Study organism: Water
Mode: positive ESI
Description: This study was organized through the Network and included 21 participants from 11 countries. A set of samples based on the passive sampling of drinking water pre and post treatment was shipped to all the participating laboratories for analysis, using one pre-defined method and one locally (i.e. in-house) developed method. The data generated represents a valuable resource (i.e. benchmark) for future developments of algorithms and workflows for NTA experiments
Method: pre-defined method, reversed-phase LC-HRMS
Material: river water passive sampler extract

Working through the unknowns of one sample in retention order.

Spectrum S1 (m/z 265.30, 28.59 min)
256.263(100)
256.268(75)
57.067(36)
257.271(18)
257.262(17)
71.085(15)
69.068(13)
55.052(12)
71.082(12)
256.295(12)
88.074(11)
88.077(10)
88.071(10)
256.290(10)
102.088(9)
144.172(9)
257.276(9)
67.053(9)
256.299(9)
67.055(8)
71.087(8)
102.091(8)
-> No formula scored well. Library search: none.

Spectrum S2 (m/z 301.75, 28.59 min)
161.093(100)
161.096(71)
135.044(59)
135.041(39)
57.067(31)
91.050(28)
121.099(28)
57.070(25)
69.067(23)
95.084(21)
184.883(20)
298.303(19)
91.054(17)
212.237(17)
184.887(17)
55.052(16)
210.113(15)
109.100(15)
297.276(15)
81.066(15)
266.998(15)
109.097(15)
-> Small ions: 91.054 C7H7+, 57.070 C4H9+. Possible markers: 91.054 (benzyl or tropylium). No formula scored well. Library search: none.

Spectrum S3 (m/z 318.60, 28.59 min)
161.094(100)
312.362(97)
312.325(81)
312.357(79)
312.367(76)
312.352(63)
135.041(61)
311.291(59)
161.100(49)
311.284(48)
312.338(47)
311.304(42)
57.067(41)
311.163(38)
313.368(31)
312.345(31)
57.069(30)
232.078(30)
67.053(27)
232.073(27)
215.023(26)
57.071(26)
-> No formula scored well. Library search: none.

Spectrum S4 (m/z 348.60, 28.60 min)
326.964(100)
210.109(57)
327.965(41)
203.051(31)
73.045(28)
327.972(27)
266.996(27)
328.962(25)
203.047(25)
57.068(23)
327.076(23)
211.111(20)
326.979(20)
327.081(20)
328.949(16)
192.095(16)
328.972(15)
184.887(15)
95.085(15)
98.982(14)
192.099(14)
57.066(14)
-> Small ions: 95.085 C7H11+. No formula scored well. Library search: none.

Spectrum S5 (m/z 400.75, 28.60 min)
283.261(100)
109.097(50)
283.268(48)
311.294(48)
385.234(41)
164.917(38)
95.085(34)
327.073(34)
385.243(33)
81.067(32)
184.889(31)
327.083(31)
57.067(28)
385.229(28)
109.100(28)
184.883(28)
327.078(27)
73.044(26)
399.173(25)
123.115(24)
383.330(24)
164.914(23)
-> Small ions: 95.085 C7H11+. No formula scored well. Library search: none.

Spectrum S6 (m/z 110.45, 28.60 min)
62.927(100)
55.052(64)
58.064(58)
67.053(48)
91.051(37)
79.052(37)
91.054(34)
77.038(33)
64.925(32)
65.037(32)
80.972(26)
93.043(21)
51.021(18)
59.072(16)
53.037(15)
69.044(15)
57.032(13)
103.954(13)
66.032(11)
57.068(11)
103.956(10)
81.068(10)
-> No formula scored well. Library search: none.

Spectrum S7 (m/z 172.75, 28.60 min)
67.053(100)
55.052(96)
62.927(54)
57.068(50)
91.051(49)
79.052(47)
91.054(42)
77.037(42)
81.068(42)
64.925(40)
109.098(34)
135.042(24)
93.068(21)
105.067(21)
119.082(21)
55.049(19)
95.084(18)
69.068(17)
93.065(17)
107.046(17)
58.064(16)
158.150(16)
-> No formula scored well. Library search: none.

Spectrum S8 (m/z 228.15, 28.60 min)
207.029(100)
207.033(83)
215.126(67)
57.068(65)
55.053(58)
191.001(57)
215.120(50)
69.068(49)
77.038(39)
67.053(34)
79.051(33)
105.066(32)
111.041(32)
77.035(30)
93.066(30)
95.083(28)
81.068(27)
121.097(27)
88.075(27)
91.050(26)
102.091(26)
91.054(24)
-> Small ions: 121.097 C4H13N2O2+, 91.054 C7H7+, 77.038 C6H5+. Possible markers: 91.054 (benzyl or tropylium). No formula scored well. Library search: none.

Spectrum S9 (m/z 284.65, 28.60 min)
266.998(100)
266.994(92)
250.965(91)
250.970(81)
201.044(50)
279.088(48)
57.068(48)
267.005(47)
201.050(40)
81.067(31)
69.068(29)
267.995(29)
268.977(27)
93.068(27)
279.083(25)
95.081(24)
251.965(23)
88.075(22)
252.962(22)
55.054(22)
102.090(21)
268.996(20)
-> Small ions: 55.054 C4H7+. No formula scored well. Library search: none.

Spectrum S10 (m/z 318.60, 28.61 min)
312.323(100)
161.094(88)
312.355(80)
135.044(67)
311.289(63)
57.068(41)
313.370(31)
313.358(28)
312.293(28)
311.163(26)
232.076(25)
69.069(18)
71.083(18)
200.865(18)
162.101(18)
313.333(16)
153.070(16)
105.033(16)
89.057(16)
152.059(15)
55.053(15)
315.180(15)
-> No formula scored well. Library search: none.

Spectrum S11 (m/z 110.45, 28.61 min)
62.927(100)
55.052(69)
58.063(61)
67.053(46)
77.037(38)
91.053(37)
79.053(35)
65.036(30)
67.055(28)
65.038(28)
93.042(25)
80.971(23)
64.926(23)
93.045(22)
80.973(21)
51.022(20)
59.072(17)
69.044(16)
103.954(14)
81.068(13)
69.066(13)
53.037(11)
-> No formula scored well. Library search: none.

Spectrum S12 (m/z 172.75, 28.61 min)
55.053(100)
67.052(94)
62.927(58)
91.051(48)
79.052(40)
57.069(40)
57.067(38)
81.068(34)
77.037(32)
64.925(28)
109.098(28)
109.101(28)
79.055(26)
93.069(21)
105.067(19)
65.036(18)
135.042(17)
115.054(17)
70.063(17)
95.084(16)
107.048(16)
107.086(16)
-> No formula scored well. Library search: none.

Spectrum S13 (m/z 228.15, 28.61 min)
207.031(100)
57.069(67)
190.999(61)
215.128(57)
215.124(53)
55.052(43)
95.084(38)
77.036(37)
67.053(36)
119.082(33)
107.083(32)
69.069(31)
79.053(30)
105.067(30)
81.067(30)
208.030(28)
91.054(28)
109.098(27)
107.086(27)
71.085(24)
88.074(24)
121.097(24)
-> Small ions: 121.097 C4H13N2O2+, 107.086 C8H11+, 91.054 C7H7+. Possible markers: 91.054 (benzyl or tropylium). No formula scored well. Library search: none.

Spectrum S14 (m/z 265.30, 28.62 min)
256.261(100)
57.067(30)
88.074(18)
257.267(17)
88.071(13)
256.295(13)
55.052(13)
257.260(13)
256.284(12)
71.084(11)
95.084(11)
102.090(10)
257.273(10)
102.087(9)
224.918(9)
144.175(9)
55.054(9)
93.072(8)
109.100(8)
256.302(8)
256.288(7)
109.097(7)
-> Small ions: 55.054 C4H7+. No formula scored well. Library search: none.

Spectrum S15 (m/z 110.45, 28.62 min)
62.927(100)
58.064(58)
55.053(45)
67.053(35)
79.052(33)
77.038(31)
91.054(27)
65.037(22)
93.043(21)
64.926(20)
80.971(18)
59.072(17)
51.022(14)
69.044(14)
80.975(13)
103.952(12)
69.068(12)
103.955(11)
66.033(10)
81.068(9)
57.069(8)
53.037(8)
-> No formula scored well. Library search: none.

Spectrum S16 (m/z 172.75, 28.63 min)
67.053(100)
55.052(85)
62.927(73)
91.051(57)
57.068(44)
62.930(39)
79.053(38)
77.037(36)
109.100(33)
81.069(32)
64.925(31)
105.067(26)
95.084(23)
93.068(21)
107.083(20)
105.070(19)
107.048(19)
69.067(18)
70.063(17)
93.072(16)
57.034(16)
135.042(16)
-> No formula scored well. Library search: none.

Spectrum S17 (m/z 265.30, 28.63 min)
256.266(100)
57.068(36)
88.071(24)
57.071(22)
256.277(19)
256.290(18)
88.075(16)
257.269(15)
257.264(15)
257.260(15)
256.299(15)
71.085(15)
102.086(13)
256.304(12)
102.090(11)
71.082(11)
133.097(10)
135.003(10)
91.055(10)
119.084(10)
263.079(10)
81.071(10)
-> No formula scored well. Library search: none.

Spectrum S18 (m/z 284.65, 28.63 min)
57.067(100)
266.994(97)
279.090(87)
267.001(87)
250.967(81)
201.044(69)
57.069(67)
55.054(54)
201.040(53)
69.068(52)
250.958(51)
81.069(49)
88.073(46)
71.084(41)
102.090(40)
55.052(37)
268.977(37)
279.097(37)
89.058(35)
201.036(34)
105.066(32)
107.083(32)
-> Small ions: 55.054 C4H7+. No formula scored well. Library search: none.

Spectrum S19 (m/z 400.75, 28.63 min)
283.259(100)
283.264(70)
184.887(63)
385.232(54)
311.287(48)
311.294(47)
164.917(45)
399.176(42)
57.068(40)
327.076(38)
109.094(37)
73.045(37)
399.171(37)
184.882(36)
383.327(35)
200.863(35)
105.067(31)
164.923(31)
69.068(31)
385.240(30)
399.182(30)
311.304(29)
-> No formula scored well. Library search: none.

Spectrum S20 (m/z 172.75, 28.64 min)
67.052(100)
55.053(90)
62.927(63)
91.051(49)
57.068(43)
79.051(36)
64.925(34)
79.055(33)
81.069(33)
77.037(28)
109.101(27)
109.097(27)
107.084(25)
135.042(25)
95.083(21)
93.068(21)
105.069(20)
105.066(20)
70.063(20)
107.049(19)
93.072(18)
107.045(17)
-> No formula scored well. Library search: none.

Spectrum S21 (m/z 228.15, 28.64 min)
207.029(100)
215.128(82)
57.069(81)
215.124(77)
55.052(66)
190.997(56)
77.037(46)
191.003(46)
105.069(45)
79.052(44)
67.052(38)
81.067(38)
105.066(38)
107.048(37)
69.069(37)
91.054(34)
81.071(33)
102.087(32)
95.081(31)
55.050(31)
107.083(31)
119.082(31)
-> Small ions: 91.054 C7H7+. Possible markers: 91.054 (benzyl or tropylium). No formula scored well. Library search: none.

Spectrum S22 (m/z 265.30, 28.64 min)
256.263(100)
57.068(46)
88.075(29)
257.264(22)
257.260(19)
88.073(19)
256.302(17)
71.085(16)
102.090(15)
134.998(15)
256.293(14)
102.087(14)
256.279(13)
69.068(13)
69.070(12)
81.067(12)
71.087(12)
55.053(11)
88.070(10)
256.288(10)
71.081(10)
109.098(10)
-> No formula scored well. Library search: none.
